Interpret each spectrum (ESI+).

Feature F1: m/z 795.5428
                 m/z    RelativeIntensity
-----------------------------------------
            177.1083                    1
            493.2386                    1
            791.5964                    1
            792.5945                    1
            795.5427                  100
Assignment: Tentative composition C39H80NaO14+. Another ion of the same compound would help confirm this. Eluted at 4.8 min.

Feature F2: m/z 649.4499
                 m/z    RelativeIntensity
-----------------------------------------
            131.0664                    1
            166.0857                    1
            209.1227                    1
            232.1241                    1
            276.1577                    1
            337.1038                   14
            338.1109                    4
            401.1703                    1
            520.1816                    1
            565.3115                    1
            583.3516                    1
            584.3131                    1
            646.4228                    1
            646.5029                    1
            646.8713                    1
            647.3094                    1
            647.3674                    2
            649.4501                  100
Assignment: Tentative composition C32H66NaO11+. Another ion of the same compound would help confirm this. Eluted at 4.7 min.

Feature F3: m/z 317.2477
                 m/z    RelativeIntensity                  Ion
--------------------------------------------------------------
             97.0995                    6             C7H13+
            105.0301                    5
            121.0999                    8             C9H13+
            122.1022                    5
            123.1114                    7
            145.0999                    9            C11H13+
            149.0576                  100            C9H9O2+
            150.0558                    6
            151.0690                    6
            151.1097                    5           C10H15O+
            152.9829                    7
            175.1445                    6
            183.1042                    5
            200.9491                    7
            205.1086                    5
            215.1939                    6
            239.2298                    9
            252.9426                    6
            253.1932                    8            C19H25+
            265.1430                    6
            281.1982                    7
            285.1037                    7
            295.6837                   11
            297.3033                    5
            298.3083                    6
            299.2370                    7           C21H31O+
            300.2303                    4
            317.2466                    6 C21H33O2+ (precursor)
Assignment: Tentative composition C21H33O2+. Confidence 0.80. Eluted at 4.5 min.

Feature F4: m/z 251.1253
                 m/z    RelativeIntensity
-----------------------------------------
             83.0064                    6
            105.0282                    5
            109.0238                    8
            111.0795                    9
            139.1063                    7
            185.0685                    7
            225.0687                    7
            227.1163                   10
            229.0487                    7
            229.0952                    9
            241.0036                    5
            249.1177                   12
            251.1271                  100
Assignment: Tentative composition C12H20NaO4+. A better scan would help confirm this. Eluted at 4.3 min.

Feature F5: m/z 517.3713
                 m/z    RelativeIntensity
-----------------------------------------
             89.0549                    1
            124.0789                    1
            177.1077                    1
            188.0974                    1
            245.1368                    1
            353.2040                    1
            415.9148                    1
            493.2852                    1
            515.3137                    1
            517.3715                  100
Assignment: Tentative composition C26H54NaO8+. A better scan would help confirm this. Eluted at 4.7 min.

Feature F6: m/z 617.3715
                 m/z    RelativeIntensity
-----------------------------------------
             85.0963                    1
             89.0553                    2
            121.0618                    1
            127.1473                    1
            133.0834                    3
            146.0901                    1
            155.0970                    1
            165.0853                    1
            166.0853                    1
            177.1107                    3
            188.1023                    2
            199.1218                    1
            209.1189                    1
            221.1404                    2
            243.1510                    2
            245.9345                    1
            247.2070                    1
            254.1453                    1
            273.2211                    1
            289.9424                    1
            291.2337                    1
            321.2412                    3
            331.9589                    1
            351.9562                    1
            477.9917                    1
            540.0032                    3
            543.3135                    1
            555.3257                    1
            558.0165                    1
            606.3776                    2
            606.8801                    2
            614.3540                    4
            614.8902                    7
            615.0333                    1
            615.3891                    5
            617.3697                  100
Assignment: Tentative composition C28H57O14+. A better scan would help confirm this. Eluted at 4.6 min.

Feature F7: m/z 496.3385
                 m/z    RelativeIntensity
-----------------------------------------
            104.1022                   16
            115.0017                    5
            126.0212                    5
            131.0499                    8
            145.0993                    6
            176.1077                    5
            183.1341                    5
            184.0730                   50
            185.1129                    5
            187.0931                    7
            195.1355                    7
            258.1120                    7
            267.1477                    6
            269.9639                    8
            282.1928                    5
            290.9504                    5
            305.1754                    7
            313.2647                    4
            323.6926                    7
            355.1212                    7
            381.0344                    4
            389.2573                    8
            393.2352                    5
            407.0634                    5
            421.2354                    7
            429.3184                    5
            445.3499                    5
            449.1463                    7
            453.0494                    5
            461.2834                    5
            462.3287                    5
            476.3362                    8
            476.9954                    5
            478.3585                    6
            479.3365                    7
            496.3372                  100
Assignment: Tentative composition C24H51NO7P+. Eluted at 4.4 min.

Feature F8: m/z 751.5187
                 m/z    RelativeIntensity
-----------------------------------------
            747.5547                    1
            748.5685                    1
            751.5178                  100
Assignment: Composition C37H76NaO13+; not identified further. Another ion of the same compound would help confirm this. Eluted at 4.8 min.

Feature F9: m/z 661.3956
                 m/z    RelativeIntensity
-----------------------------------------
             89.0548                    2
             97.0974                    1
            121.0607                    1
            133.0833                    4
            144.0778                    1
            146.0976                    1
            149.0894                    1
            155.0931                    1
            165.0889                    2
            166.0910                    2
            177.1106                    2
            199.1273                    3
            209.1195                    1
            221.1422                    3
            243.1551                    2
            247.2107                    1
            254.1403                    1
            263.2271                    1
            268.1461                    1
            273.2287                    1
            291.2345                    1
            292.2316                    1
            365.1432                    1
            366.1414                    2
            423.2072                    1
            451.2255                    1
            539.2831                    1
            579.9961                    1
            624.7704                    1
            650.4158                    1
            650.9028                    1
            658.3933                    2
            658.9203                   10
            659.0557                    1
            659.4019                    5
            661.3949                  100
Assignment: Tentative composition C30H61O15+. Eluted at 4.7 min.

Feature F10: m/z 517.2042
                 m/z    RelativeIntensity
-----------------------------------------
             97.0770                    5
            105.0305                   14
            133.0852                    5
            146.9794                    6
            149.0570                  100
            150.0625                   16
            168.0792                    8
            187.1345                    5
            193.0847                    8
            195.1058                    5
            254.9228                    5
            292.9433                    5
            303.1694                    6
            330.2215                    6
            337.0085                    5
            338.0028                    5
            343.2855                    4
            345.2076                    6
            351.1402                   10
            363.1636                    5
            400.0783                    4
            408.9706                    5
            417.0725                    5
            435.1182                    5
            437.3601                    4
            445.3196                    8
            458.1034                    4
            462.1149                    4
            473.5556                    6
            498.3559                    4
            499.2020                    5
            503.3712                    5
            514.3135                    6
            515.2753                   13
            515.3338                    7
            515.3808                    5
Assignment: Tentative composition C27H33O10+. A better scan would help confirm this. Some main peaks are unassigned, so the spectrum may be mixed. Eluted at 4.4 min.

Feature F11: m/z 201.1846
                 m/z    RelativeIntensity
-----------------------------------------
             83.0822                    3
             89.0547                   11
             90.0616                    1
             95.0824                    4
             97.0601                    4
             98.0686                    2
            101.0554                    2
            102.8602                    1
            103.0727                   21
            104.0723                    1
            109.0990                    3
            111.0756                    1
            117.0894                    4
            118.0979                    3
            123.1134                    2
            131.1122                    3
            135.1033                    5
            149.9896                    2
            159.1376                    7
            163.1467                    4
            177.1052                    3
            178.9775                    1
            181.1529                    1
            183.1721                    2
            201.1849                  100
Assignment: Ion C12H25O2+, likely [M+H]+ of C12H24O2; structure open. Eluted at 4.7 min.

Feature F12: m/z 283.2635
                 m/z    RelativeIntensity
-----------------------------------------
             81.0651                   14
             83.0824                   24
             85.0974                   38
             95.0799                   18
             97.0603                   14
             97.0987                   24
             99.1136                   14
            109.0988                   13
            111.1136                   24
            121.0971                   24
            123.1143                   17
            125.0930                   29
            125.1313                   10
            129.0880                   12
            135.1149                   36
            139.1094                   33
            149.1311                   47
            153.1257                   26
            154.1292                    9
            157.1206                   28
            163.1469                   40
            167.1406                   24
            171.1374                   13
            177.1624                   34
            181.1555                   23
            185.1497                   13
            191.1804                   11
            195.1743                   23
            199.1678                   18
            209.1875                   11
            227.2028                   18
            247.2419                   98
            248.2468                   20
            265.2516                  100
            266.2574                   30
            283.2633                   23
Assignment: Composition C18H35O2+; not identified further. Some main peaks are unassigned, so the spectrum may be mixed. Eluted at 4.8 min.

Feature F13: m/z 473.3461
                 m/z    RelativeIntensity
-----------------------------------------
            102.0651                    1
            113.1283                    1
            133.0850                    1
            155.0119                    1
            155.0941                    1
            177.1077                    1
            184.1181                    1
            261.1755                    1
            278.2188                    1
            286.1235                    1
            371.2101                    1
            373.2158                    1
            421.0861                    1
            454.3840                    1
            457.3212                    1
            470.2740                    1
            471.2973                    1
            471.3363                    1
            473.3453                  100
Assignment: Tentative composition C26H49O7+. A better scan would help confirm this. Eluted at 4.7 min.

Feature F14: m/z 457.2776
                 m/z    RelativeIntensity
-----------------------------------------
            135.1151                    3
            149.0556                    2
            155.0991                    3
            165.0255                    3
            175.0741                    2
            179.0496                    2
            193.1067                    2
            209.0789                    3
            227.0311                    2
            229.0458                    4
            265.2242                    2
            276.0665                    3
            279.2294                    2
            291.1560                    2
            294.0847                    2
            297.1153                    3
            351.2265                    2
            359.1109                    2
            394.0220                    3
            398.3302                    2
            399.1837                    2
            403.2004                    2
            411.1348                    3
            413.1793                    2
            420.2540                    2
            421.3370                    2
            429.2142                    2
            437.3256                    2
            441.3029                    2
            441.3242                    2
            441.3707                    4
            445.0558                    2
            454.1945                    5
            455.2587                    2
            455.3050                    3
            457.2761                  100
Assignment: Composition C22H42NaO8+; not identified further. Another ion of the same compound would help confirm this. Eluted at 4.5 min.

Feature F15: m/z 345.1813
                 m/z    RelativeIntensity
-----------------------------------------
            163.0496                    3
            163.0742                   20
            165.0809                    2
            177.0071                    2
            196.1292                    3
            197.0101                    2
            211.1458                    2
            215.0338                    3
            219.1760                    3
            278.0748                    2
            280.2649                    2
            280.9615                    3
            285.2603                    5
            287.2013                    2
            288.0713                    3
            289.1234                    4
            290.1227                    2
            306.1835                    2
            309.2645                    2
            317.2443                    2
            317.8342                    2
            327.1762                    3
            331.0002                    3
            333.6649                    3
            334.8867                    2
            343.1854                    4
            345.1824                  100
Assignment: Tentative composition C19H25N2O4+. A better scan would help confirm this. Eluted at 4.4 min.

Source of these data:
Sample origin: Homo sapiens
MS platform: maXis
Clinical group: healthy
Material: feces
Title: DrugMetabolism
MassIVE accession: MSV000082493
